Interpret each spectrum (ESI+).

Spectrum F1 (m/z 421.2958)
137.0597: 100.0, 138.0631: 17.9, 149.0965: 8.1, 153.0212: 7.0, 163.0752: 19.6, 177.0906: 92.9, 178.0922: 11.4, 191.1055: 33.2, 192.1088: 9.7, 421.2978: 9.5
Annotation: By mass alone: 149.0965 C10H13O+. Eluted at 730 s.

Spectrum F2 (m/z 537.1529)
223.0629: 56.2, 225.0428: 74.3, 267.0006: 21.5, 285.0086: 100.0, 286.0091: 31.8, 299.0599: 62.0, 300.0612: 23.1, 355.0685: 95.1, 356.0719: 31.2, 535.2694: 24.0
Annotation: Likely siloxane background ion. (p = 0.95). Eluted at 730 s.

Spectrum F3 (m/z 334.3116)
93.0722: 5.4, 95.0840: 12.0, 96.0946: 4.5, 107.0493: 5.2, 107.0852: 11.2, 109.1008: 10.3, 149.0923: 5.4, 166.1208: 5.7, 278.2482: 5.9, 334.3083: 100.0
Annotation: Ion formula C22H40NO+; adduct and structure open. This scan alone may not settle the call. Eluted at 735 s.

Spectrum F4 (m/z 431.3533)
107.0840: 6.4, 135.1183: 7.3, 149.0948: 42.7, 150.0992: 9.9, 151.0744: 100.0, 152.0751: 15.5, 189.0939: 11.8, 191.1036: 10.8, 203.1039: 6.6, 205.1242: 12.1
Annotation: Best ion formula, uncertain: C28H47O3+. This scan alone may not settle the call. (p = 0.77). Eluted at 738 s.
Peak formulas, by exact mass: m/z 149.0948 C10H13O+; m/z 151.0744 C9H11O2+

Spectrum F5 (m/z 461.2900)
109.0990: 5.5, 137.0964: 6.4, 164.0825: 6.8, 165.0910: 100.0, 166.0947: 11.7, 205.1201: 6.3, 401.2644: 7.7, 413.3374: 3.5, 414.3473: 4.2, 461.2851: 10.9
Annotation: By mass alone: 165.0910 C10H13O2+, 137.0964 C9H13O+. Eluted at 745 s.

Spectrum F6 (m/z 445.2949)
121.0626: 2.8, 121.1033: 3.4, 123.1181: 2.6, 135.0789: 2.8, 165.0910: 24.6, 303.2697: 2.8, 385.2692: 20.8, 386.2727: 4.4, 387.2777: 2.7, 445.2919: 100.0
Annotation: Best ion formula, uncertain: C25H42NaO5+. (p = 0.55). Eluted at 747 s.
Peak formulas, by exact mass: m/z 121.0626 C6H10NaO+; m/z 165.0910 C10H13O2+; m/z 385.2692 C23H38NaO3+; m/z 445.2919 C25H42NaO5+ (precursor)

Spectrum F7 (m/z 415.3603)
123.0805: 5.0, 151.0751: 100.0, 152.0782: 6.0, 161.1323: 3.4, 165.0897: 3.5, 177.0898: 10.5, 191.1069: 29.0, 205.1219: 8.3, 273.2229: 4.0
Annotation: Ion C28H47O2+, likely [M+H]+ of C28H46O2; structure open. (p = 0.70). Eluted at 750 s.
Peak formulas, by exact mass: m/z 123.0805 C8H11O+; m/z 151.0751 C9H11O2+; m/z 177.0898 C11H13O2+; m/z 191.1069 C12H15O2+; m/z 205.1219 C13H17O2+
Ranked candidates for C28H46O2 [M+H]+: CC(C)=CCCC(C)CCCC(C)CCCC1(C)CCc2cc(O)c(C)c(C)c2O1 0.25; CC(C)=CCCC(C)CCCC(C)CCCC1(C)CCc2c(C)c(O)cc(C)c2O1 0.13; something else 0.62

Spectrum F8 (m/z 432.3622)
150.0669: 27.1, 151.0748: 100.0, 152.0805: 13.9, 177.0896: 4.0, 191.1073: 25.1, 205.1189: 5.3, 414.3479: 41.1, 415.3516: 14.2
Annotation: Neutral losses: H2O to 414.3479. Ranked ion formulas (unconfirmed): C26H46N3O2+ (58% of fragment height); C24H51NO3P+ (55% of fragment height). Eluted at 750 s.

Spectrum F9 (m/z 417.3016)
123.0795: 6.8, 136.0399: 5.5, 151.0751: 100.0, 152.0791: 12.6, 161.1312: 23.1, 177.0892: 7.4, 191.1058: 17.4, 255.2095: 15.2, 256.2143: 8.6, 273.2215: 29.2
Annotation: Ranked ion formulas (unconfirmed): C26H41O4+ (52% of fragment height). Eluted at 756 s.

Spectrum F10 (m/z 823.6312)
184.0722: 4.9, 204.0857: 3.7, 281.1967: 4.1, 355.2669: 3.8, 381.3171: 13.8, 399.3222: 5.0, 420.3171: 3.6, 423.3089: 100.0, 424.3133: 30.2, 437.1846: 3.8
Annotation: Best ion formula, uncertain: C46H88NaO10+. This scan alone may not settle the call. (p = 0.78). Eluted at 757 s.
Peak formulas, by exact mass: m/z 399.3222 C25H44NaO2+

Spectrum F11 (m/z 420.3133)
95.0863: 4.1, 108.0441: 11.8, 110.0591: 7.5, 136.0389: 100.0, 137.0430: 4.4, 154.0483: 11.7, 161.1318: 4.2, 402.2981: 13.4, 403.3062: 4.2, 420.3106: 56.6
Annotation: Likely 2-hydroxy-5-(octadecanoylamino)benzoic acid, CCCCCCCCCCCCCCCCCC(=O)Nc1ccc(O)c(C(=O)O)c1 or a close isomer (C25H41NO4, [M+H]+). Likely class: Benzene and substituted derivatives. (p = 0.76). Eluted at 758 s.
Peak formulas, by exact mass: m/z 95.0863 C7H11+; m/z 108.0441 C6H6NO+; m/z 110.0591 C6H8NO+; m/z 136.0389 C7H6NO2+; m/z 161.1318 C12H17+; m/z 402.2981 C25H40NO3+; m/z 420.3106 C25H42NO4+ (precursor)
Ranked candidates for C25H41NO4 [M+H]+: 2-hydroxy-5-(octadecanoylamino)benzoic acid, CCCCCCCCCCCCCCCCCC(=O)Nc1ccc(O)c(C(=O)O)c1 0.76; something else 0.24

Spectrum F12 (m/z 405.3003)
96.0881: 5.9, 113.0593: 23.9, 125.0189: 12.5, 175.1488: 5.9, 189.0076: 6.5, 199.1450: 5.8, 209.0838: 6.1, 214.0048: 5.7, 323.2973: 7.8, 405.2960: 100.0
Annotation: Ion formula C23H42NaO4+; adduct and structure open. Another ion of the same compound would help confirm this. Eluted at 759 s.

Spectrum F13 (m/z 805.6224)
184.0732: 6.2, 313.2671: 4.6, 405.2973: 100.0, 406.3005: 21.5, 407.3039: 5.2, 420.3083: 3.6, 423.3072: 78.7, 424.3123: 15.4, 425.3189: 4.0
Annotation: Best ion formula, uncertain: C46H86NaO9+. Another ion of the same compound would help confirm this. (p = 0.67). Eluted at 760 s.
Peak formulas, by exact mass: m/z 423.3072 C23H44NaO5+

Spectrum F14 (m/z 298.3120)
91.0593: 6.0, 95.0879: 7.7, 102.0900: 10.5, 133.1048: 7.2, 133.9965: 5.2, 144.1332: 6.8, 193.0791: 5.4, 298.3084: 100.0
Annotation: Best ion formula, uncertain: C19H40NO+. Eluted at 764 s.

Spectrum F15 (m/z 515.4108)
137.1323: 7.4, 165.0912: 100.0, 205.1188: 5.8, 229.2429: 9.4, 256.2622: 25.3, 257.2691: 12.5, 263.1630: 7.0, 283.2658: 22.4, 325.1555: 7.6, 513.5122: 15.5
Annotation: Best ion formula, uncertain: C33H55O4+. (p = 0.85). Eluted at 765 s.
Peak formulas, by exact mass: m/z 137.1323 C10H17+; m/z 165.0912 C10H13O2+; m/z 263.1630 C16H23O3+

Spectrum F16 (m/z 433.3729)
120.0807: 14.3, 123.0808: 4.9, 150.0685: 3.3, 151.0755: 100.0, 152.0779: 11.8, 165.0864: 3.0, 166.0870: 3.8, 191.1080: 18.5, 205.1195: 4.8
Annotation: By mass alone: 151.0755 C9H11O2+, 120.0807 C8H10N+. Eluted at 767 s.

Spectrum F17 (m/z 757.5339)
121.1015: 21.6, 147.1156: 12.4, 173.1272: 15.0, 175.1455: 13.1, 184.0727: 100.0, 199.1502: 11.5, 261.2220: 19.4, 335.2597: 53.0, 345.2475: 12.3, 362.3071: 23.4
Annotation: By mass alone: 121.1015 C9H13+. Eluted at 771 s.

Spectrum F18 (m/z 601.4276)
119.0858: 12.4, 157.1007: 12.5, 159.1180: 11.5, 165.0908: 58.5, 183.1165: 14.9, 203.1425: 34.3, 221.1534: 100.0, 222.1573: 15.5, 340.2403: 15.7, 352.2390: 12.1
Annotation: Best ion formula, uncertain: C40H57O4+. (p = 0.79). Eluted at 774 s.
Peak formulas, by exact mass: m/z 119.0858 C9H11+; m/z 157.1007 C12H13+; m/z 165.0908 C10H13O2+; m/z 183.1165 C14H15+; m/z 203.1425 C14H19O+; m/z 221.1534 C14H21O2+; m/z 340.2403 C23H32O2+•; m/z 352.2390 C24H32O2+•

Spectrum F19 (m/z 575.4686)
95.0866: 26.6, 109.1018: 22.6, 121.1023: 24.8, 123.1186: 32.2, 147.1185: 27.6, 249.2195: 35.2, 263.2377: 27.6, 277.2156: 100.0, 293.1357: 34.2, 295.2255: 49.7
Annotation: Best ion formula, uncertain: C36H63O5+. This scan alone may not settle the call. Eluted at 778 s.

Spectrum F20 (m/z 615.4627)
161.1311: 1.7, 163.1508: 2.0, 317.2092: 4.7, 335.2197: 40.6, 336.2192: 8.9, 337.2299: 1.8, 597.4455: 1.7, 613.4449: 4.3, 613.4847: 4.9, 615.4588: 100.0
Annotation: Best ion formula, uncertain: C36H64NaO6+. (p = 0.56). Eluted at 778 s.
Peak formulas, by exact mass: m/z 597.4455 C36H62NaO5+; m/z 615.4588 C36H64NaO6+ (precursor)

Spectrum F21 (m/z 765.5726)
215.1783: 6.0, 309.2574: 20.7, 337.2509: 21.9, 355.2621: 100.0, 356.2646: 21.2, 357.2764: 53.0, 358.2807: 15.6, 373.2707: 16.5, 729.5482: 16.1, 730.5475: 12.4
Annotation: Best ion formula, uncertain: C48H77O7+. (p = 0.51). Eluted at 785 s.
Peak formulas, by exact mass: m/z 215.1783 C16H23+; m/z 309.2574 C23H33+; m/z 337.2509 C24H33O+; m/z 355.2621 C24H35O2+
Ranked candidates for C48H76O7 [M+H]+: CC(CCC(=O)OC1CCC2(C)C(CCC3C2CC(O)C2(C)C(C(C)CCC(=O)O)CCC32)C1)C1CCC2C3CCC4CC(O)CCC4(C)C3CC(=O)C12C 0.16; something else 0.84

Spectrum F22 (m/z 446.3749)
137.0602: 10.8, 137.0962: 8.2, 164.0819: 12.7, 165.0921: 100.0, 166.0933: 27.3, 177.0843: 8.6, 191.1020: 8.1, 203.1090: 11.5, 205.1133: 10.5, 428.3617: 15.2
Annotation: Best ion formula, uncertain: C29H49O3+. What was isolated is the M+1 isotope of that ion. Eluted at 786 s.

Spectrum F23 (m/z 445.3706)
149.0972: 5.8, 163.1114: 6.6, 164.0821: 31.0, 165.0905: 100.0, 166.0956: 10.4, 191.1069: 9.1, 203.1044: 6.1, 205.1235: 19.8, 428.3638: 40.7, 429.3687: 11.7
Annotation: Ion C29H49O3+, likely [M+H]+ of C29H48O3; structure open. (p = 0.86). Eluted at 791 s.
Peak formulas, by exact mass: m/z 163.1114 C11H15O+; m/z 164.0821 C10H12O2+•; m/z 165.0905 C10H13O2+; m/z 191.1069 C12H15O2+; m/z 428.3638 C29H48O2+•
Ranked candidates for C29H48O3 [M+H]+: Cc1c(C)c2c(c(C)c1O)CC(=O)C(C)(CCCC(C)CCCC(C)CCCC(C)C)O2 0.17; Cc1c(C)c2c(c(C)c1O)CCC(C)(CCCC(C)CCCC(C)CCCC1(C)CO1)O2 (in silico) 0.06; something else 0.77

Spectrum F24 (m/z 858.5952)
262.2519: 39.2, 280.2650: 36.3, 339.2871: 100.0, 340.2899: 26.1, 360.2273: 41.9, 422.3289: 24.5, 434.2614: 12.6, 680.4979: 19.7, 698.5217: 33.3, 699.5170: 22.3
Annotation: Tentatively CCCCCCCCC=CCCCCCCCC(=O)OCC(COP(=O)(O)OCCNC(=O)CCCC(=O)O)OC(=O)CCCCCCCC=CCCCCCCCC or a related isomer (C46H84NO11P, [M+H]+). (p = 0.58). Eluted at 792 s.
Peak formulas, by exact mass: m/z 262.2519 C18H32N+; m/z 339.2871 C21H39O3+; m/z 360.2273 C22H32O4+•; m/z 680.4979 C39H71NO6P+
Ranked candidates for C46H84NO11P [M+H]+: CCCCCCCCC=CCCCCCCCC(=O)OCC(COP(=O)(O)OCCNC(=O)CCCC(=O)O)OC(=O)CCCCCCCC=CCCCCCCCC 0.58; something else 0.42

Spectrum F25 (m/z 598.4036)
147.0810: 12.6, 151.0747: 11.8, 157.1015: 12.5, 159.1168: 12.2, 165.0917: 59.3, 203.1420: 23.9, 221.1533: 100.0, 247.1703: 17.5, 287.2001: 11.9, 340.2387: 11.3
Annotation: By mass alone: 159.1168 C12H15+, 157.1015 C12H13+. Eluted at 795 s.

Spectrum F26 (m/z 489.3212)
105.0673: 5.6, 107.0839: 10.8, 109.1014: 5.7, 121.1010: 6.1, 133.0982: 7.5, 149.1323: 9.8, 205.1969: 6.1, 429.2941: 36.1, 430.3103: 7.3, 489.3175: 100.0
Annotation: Best ion formula, uncertain: C27H46NaO6+. Eluted at 796 s.

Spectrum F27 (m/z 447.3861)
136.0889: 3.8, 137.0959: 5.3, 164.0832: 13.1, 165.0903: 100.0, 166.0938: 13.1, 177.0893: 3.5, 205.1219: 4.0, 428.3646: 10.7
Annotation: Best ion formula, uncertain: C29H51O3+. Another ion of the same compound would help confirm this. (p = 0.67). Eluted at 796 s.
Peak formulas, by exact mass: m/z 137.0959 C9H13O+; m/z 164.0832 C10H12O2+•; m/z 165.0903 C10H13O2+; m/z 205.1219 C13H17O2+; m/z 428.3646 C29H48O2+•

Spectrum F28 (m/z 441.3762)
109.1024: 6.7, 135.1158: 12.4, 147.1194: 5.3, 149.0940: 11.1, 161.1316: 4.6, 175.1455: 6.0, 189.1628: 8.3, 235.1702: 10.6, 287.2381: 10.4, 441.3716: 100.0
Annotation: Ion C30H49O2+, likely [M+H]+ of C30H48O2; structure open. Eluted at 797 s.

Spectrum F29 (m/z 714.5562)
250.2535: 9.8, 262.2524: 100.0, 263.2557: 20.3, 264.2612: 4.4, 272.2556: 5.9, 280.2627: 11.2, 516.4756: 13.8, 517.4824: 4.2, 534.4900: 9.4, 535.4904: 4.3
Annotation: Ion C40H76NO9+, likely [M+H]+ of C40H75NO9; structure open. (p = 0.99). Eluted at 801 s.
Peak formulas, by exact mass: m/z 250.2535 C17H32N+; m/z 262.2524 C18H32N+; m/z 280.2627 C18H34NO+; m/z 516.4756 C34H62NO2+; m/z 517.4824 C31H65O5+

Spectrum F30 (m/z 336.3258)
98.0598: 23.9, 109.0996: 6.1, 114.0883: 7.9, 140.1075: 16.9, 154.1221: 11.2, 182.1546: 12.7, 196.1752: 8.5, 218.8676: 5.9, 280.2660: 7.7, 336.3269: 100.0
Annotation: By mass alone: 154.1221 C9H16NO+, 98.0598 C5H8NO+. Eluted at 802 s.

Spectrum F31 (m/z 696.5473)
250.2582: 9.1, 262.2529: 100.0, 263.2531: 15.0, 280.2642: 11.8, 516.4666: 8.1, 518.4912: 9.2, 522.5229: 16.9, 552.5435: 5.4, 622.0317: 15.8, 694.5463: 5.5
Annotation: Ion formula C40H74NO8+; adduct and structure open. This scan alone may not settle the call. (p = 0.97). Eluted at 802 s.
Peak formulas, by exact mass: m/z 262.2529 C18H32N+; m/z 280.2642 C18H34NO+; m/z 518.4912 C34H64NO2+; m/z 522.5229 C34H68NO2+

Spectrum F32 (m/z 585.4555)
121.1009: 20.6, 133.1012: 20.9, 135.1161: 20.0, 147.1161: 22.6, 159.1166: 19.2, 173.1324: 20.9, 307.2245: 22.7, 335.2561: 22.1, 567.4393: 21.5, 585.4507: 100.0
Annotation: Ion formula C37H61O5+; adduct and structure open. (p = 1.00). Eluted at 805 s.
Peak formulas, by exact mass: m/z 121.1009 C9H13+; m/z 133.1012 C10H13+; m/z 135.1161 C10H15+; m/z 147.1161 C11H15+; m/z 159.1166 C12H15+; m/z 173.1324 C13H17+; m/z 335.2561 C21H35O3+; m/z 567.4393 C37H59O4+; m/z 585.4507 C37H61O5+ (precursor)

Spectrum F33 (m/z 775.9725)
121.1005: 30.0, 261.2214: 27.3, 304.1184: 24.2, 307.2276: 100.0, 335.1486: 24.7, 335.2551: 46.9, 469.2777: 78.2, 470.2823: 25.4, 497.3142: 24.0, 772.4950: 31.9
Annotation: By mass alone: 121.1005 C9H13+. Eluted at 807 s.

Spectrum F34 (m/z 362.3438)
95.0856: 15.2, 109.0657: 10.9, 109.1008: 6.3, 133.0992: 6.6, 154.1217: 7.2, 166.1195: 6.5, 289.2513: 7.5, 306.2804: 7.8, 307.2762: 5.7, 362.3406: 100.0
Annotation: Best ion formula, uncertain: C24H44NO+. Eluted at 808 s.

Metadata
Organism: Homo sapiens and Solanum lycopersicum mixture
Mass spectrometer: maXis
Sample: serum percent: 0; material: mixture of human serum (NIST SRM 1950), human fecal extracts and tomato seedling extract; extract: 70/30 methanol/water, SPE Oasis HLB
Project: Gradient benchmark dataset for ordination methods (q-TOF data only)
